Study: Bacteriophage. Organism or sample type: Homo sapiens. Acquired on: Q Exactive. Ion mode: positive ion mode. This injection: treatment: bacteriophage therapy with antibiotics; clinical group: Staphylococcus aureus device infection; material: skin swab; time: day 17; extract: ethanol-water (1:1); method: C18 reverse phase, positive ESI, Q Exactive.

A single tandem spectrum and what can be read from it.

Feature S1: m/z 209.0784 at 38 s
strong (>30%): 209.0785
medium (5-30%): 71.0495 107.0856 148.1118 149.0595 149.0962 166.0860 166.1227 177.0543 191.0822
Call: Tentative composition C9H14NaO4+. This scan alone may not settle the call.
